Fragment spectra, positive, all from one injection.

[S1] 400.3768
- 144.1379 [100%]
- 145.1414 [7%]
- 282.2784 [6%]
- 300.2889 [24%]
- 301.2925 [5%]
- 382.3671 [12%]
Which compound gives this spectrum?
A weak lead: Cer 24:0;O2, C24H49NO3, [M+H]+. Estimated probability 0.65. RT = 5.8 min.
Peak assignments: m/z 144.1379 C8H18NO+; m/z 282.2784 C18H36NO+ (C6H14O2 lost); m/z 300.2889 C18H38NO2+ (C6H12O lost); m/z 382.3671 C24H48NO2+ (H2O lost)

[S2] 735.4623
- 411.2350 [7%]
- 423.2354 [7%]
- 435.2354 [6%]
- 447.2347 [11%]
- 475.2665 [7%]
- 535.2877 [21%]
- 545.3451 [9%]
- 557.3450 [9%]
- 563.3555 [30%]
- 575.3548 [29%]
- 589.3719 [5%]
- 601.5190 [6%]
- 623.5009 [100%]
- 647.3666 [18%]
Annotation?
Tentative formulas, best first: C37H73N2O6P2S+ (100% of fragment height). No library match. RT = 6.4 min

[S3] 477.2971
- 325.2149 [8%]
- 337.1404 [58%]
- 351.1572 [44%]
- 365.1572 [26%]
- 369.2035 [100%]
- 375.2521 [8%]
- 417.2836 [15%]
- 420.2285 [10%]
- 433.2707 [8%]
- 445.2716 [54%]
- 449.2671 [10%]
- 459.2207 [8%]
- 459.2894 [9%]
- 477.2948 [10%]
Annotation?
Mass differences fit C2H4 to 449.2671, CH4O to 445.2716. Formula: undetermined. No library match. RT = 6.4 min

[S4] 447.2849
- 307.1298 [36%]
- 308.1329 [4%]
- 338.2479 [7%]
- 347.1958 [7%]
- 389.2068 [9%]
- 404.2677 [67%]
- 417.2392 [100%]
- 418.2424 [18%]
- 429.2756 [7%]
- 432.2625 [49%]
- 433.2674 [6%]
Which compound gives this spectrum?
Best ion formula, uncertain: C28H40NaO3+. Estimated probability 0.51. RT = 6.4 min.
Peak assignments: m/z 307.1298 C18H20NaO3+ (C10H20 lost); m/z 389.2068 C24H30NaO3+ (C4H10 lost); m/z 404.2677 C26H37NaO2+•; m/z 417.2392 C26H34NaO3+ (C2H6 lost); m/z 429.2756 C28H38NaO2+ (H2O lost); m/z 432.2625 C27H37NaO3+•

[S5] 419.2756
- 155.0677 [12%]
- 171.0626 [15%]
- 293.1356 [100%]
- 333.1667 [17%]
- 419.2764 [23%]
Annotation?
Best ion formula, uncertain: C23H40NaO5+. A better scan would help confirm this. Estimated probability 0.86. RT = 5.8 min.
Peak assignments: m/z 155.0677 C6H12NaO3+; m/z 171.0626 C6H12NaO4+; m/z 293.1356 C14H22NaO5+ (C9H18 lost); m/z 333.1667 C17H26NaO5+ (C6H14 lost); m/z 419.2764 C23H40NaO5+ precursor

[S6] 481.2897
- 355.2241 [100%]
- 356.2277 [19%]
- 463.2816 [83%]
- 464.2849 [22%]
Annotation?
Mass differences fit H2O to 463.2816. Formula: undetermined. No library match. RT = 6.1 min

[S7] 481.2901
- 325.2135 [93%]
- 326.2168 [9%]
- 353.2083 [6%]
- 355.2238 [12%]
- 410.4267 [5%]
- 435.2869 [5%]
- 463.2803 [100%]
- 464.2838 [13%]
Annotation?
Mass differences fit H2O to 463.2803. Tentative formulas, best first: C23H46O8P+ (76% of fragment height); C28H42NaO5+ (76% of fragment height). Top candidate: [M+H]+ of C23H45O8P. If C23H46O8P+: assigned ions: 463.2803 C23H44O7P+, 435.2869 C22H44O6P+, 355.2238 C16H36O6P+, 353.2083 C16H34O6P+, 325.2135 C15H34O5P+. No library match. RT = 5.8 min

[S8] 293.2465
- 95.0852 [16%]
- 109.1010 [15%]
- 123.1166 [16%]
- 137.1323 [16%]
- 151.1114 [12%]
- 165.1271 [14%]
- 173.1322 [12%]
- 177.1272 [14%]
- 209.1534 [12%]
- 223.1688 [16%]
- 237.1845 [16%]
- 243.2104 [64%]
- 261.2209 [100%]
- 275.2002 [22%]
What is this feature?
A weak lead: FA 18:3 methyl ester, C19H32O2, [M+H]+. Estimated probability 0.55. RT = 5.9 min.
Peak assignments: m/z 95.0852 C7H11+ (C12H22O2 lost); m/z 109.1010 C8H13+ (C11H20O2 lost); m/z 123.1166 C9H15+ (C10H18O2 lost); m/z 137.1323 C10H17+ (C9H16O2 lost); m/z 151.1114 C10H15O+ (C9H18O lost); m/z 165.1271 C11H17O+ (C8H16O lost); m/z 177.1272 C12H17O+ (C7H16O lost); m/z 209.1534 C13H21O2+ (C6H12 lost); m/z 223.1688 C14H23O2+ (C5H10 lost); m/z 237.1845 C15H25O2+ (C4H8 lost); m/z 243.2104 C18H27+ (CH6O2 lost); m/z 261.2209 C18H29O+ (CH4O lost)

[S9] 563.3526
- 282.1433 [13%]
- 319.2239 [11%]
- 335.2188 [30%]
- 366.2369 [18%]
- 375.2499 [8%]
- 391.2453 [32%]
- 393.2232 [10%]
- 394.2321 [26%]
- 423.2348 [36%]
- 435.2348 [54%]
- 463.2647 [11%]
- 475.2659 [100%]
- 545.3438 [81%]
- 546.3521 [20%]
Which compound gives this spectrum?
Mass differences fit H2O to 545.3438. Tentative formulas, best first: C30H52NaO8+ (100% of fragment height). Top candidate: [M+Na]+ of C30H52O8. If C30H52NaO8+: fragment formulas: 545.3438 C30H50NaO7+, 475.2659 C25H40NaO7+, 463.2647 C24H40NaO7+, 435.2348 C22H36NaO7+, 423.2348 C21H36NaO7+, 393.2232 C20H34NaO6+, 391.2453 C21H36NaO5+, 375.2499 C21H36NaO4+, 335.2188 C18H32NaO4+, 319.2239 C18H32NaO3+. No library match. RT = 5.8 min

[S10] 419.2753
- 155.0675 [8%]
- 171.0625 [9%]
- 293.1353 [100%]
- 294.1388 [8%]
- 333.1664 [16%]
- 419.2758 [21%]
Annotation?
C23H40NaO5+; most likely C23H40O5 as [M+Na]+. No structure assigned. Estimated probability 0.74. RT = 5.8 min.
Peak assignments: m/z 155.0675 C6H12NaO3+; m/z 171.0625 C6H12NaO4+; m/z 293.1353 C14H22NaO5+ (C9H18 lost); m/z 333.1664 C17H26NaO5+ (C6H14 lost); m/z 419.2758 C23H40NaO5+ precursor

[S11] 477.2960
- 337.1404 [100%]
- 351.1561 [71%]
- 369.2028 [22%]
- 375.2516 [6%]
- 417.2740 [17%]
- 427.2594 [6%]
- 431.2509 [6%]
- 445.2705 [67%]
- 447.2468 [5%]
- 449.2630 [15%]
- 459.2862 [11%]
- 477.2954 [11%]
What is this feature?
Mass differences fit H2O to 459.2862, CH4O to 445.2705. Formula: undetermined. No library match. RT = 6.3 min

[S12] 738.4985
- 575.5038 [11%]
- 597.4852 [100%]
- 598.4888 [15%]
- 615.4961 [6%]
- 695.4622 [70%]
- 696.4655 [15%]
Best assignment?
C39H74NNaO8P+; most likely C39H74NO8P as [M+Na]+. No structure assigned. Class: Glycerophospholipids. Estimated probability 0.88. RT = 6.3 min.
Peak assignments: m/z 575.5038 C37H67O4+ (C2H7NNaO4P lost); m/z 615.4961 C37H68NaO5+ (C2H6NO3P lost); m/z 695.4622 C37H69NaO8P+ (C2H5N lost)

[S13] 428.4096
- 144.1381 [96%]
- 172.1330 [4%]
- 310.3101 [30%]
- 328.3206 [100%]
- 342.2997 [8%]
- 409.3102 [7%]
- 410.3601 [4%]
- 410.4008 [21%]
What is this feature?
Mass differences fit H2O to 410.4008. Low-mass fragments fit 144.1381 C8H18NO+. Formula: undetermined. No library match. RT = 6.2 min

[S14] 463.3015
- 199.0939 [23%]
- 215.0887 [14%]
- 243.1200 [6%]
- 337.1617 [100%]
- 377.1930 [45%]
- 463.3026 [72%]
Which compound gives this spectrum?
[M+Na]+ of C25H44O6; a weak lead is CCCCCCC(C)(C)c1ccc(OCCOCCOCCOCCOCCO)cc1 or something close to it. Class: Benzene and substituted derivatives. Estimated probability 0.51. RT = 5.8 min.
Structure candidates for C25H44O6 [M+Na]+, most likely first: CCCCCCC(C)(C)c1ccc(OCCOCCOCCOCCOCCO)cc1 (28%); CCC(C)(CC(C)(C)C)c1ccc(OCCOCCOCCOCCOCCO)cc1 (in silico) (4%); other (68%)
Peak assignments: m/z 199.0939 C8H16NaO4+; m/z 215.0887 C8H16NaO5+; m/z 243.1200 C10H20NaO5+; m/z 337.1617 C16H26NaO6+ (C9H18 lost); m/z 377.1930 C19H30NaO6+ (C6H14 lost); m/z 463.3026 C25H44NaO6+ precursor

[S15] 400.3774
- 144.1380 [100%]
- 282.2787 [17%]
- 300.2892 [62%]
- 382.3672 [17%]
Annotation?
A weak lead: Cer 24:0;O2, C24H49NO3, [M+H]+. Estimated probability 0.65. RT = 5.8 min.
Peak assignments: m/z 144.1380 C8H18NO+; m/z 282.2787 C18H36NO+ (C6H14O2 lost); m/z 300.2892 C18H38NO2+ (C6H12O lost); m/z 382.3672 C24H48NO2+ (H2O lost)

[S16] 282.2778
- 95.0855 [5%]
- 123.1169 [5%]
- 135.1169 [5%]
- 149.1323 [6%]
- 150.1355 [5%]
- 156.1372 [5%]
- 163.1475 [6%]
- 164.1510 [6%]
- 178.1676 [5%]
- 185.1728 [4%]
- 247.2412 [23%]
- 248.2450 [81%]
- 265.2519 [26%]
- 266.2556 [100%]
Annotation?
Ion formula C18H36NO+; adduct and structure open. Much of the strong signal is not assigned to this ion. RT = 6.4 min

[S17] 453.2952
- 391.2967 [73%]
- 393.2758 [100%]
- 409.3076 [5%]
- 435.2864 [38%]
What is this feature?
Best ion formula, uncertain: C27H42NaO4+. Estimated probability 0.58. RT = 6.1 min.
Peak assignments: m/z 391.2967 C26H40NaO+ (CH2O3 lost); m/z 393.2758 C25H38NaO2+ (C2H4O2 lost); m/z 409.3076 C26H42NaO2+ (CO2 lost); m/z 435.2864 C27H40NaO3+ (H2O lost)

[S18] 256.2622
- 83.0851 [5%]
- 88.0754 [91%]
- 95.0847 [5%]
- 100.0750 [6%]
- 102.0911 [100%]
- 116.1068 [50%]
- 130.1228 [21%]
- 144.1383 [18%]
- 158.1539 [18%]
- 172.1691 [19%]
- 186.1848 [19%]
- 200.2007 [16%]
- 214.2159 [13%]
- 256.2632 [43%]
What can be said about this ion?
C16H34NO+; most likely C16H33NO as [M+H]+. No structure assigned. Class: Fatty Acyls. Estimated probability 0.95. RT = 6.3 min.
Structure candidates for C16H33NO [M+H]+, most likely first: Palmitamide, CCCCCCCCCCCCCCCC(N)=O (10%); N,N-dimethyltetradecanamide, CCCCCCCCCCCCCC(=O)N(C)C (5%); N-methylpentadecanamide, CCCCCCCCCCCCCCC(=O)NC (4%); other (81%)
Peak assignments: m/z 83.0851 C6H11+ (C10H23NO lost); m/z 88.0754 C4H10NO+ (C12H24 lost); m/z 95.0847 C7H11+ (C9H23NO lost); m/z 100.0750 C5H10NO+ (C11H24 lost); m/z 102.0911 C5H12NO+ (C11H22 lost); m/z 116.1068 C6H14NO+ (C10H20 lost); m/z 130.1228 C7H16NO+ (C9H18 lost); m/z 144.1383 C8H18NO+ (C8H16 lost); m/z 158.1539 C9H20NO+ (C7H14 lost); m/z 172.1691 C10H22NO+ (C6H12 lost); m/z 186.1848 C11H24NO+ (C5H10 lost); m/z 200.2007 C12H26NO+ (C4H8 lost); m/z 214.2159 C13H28NO+ (C3H6 lost); m/z 256.2632 C16H34NO+ precursor

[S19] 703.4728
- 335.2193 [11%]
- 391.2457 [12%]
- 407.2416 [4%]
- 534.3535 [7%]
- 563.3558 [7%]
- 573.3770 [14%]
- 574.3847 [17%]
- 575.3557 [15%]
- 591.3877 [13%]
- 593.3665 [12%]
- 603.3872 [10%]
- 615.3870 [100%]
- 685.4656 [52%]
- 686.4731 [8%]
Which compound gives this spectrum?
Mass differences fit H2O to 685.4656. Tentative formulas, best first: C39H68NaO9+ (97% of fragment height). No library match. RT = 6.4 min

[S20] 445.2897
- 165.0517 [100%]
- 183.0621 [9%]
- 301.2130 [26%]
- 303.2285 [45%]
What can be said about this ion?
Tentative formulas, best first: C25H42NaO5+ (93% of fragment height). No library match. RT = 6.4 min

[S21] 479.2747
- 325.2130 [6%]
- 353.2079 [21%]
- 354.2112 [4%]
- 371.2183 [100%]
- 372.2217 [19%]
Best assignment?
C28H40NaO5+; most likely C28H40O5 as [M+Na]+. No structure assigned. Class: Prenol lipids. Estimated probability 0.80. RT = 6.1 min.
Peak assignments: m/z 325.2130 C20H30NaO2+ (C8H10O3 lost); m/z 353.2079 C21H30NaO3+ (C7H10O2 lost); m/z 371.2183 C21H32NaO4+ (C7H8O lost)

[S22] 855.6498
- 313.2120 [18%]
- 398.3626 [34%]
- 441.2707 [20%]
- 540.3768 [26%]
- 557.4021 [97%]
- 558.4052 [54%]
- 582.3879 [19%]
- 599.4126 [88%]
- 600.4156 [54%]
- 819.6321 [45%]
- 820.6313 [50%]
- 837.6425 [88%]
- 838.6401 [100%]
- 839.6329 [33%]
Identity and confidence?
Mass differences fit H2O to 837.6425, 2 H2O to 819.6321. Formula: undetermined. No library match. RT = 5.8 min

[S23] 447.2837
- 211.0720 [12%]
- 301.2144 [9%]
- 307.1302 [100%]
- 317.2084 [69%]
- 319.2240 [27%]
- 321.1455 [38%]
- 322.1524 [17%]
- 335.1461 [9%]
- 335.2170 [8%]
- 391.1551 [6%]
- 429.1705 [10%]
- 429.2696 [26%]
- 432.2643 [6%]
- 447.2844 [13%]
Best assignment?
Formula: undetermined. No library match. RT = 5.9 min

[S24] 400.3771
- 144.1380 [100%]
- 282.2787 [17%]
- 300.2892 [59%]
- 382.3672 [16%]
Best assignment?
A weak lead: Cer 24:0;O2, C24H49NO3, [M+H]+. Estimated probability 0.65. RT = 5.8 min.
Peak assignments: m/z 144.1380 C8H18NO+; m/z 282.2787 C18H36NO+ (C6H14O2 lost); m/z 300.2892 C18H38NO2+ (C6H12O lost); m/z 382.3672 C24H48NO2+ (H2O lost)

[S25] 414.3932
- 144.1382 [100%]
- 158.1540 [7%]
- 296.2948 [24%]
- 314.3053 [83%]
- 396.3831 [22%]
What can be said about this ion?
C25H52NO3+; most likely C25H51NO3 as [M+H]+. No structure assigned. Estimated probability 0.71. RT = 6.0 min.
Peak assignments: m/z 144.1382 C8H18NO+; m/z 158.1540 C9H20NO+; m/z 296.2948 C19H38NO+ (C6H14O2 lost); m/z 314.3053 C19H40NO2+ (C6H12O lost); m/z 396.3831 C25H50NO2+ (H2O lost)

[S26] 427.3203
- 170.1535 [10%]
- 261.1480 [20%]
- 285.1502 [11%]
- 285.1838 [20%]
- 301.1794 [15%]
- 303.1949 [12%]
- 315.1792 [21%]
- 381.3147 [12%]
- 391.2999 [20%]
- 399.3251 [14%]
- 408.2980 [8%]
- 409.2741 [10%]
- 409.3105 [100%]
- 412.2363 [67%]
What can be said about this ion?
Ion formula C28H43O3+; adduct and structure open. A better scan would help confirm this. Estimated probability 0.92. RT = 6.0 min.
Peak assignments: m/z 261.1480 C16H21O3+ (C12H22 lost); m/z 285.1838 C19H25O2+ (C9H18O lost); m/z 301.1794 C19H25O3+ (C9H18 lost); m/z 303.1949 C19H27O3+ (C9H16 lost); m/z 381.3147 C27H41O+ (CH2O2 lost); m/z 391.2999 C28H39O+ (2 H2O lost); m/z 399.3251 C27H43O2+ (CO lost); m/z 409.3105 C28H41O2+ (H2O lost)

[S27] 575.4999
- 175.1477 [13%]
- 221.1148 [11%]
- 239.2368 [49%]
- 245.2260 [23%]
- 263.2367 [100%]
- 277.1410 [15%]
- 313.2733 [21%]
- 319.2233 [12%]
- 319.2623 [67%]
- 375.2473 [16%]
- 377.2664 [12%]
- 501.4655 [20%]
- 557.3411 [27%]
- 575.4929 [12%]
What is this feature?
Best ion formula, uncertain: C37H67O4+. RT = 6.1 min.
Peak assignments: m/z 175.1477 C13H19+; m/z 239.2368 C16H31O+; m/z 245.2260 C18H29+; m/z 263.2367 C18H31O+; m/z 313.2733 C19H37O3+; m/z 319.2623 C21H35O2+; m/z 501.4655 C34H61O2+ (C3H6O2 lost)

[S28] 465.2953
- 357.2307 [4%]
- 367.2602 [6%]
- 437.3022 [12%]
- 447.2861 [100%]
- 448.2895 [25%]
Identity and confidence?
Mass differences fit H2O to 447.2861, CO to 437.3022. Tentative formulas, best first: C23H46O7P+ (66% of fragment height); C28H42NaO4+ (66% of fragment height). Top candidate: [M+H]+ of C23H45O7P. If C23H46O7P+: fragment formulas: 447.2861 C23H44O6P+, 437.3022 C22H46O6P+, 367.2602 C18H40O5P+. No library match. RT = 6.5 min

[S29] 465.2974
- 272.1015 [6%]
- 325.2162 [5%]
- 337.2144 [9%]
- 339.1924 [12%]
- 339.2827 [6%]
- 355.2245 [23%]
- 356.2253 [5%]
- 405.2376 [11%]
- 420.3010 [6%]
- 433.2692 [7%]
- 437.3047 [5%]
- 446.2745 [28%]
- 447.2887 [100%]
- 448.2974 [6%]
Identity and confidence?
Mass differences fit H2O to 447.2887. Tentative formulas, best first: C22H45N2O6S+ (54% of fragment height). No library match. RT = 6.1 min

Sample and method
Species: Aspergillus sp. 3G and Phellinus noxius
Instrument: LTQ Orbitrap Elite
Preparation in this study: Coculture extract analysed by LC-MS/MS on an LTQ Orbitrap Elite in positive mode.
Method: positive mode, LTQ Orbitrap Elite
Strain: 3G
Treatment: co-culture with Phellinus noxius
Dataset: Aspergillus 3G cocultured with Phellinus noxius
